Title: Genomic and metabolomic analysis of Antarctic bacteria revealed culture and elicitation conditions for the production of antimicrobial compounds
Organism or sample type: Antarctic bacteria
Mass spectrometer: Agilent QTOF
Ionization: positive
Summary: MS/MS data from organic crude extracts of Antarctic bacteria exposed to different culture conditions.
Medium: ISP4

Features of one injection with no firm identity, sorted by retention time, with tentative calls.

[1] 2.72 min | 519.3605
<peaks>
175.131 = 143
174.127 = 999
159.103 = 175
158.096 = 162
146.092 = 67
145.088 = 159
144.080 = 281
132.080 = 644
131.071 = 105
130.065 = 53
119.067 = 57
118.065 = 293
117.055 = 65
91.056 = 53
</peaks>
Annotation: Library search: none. No formula scored well. Fragments with one fitting formula: 158.096 C11H12N+, 130.065 C9H8N+.

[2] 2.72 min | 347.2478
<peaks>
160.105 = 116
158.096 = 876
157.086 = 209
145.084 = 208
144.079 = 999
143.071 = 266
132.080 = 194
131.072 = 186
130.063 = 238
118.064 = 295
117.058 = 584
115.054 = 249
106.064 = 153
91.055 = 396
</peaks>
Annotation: Best ion formula, uncertain: C24H31N2+. Confidence 0.57.
Structure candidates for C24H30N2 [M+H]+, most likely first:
- CC1=CC(C)(C)Nc2ccc(C3(C)CC(C)(C)Nc4ccccc43)cc21 (16%)
- other (84%)
Peak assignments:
- 91.055 C7H7+
- 106.064 C7H8N+
- 115.054 C9H7+
- 118.064 C8H8N+
- 132.080 C9H10N+
- 144.079 C10H10N+
- 158.096 C11H12N+

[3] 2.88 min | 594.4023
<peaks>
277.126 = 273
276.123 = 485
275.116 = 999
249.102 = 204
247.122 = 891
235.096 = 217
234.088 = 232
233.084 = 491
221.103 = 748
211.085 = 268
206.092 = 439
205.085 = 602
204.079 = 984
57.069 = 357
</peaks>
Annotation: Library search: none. No formula scored well. Fragments with one fitting formula: 57.069 C4H9+.
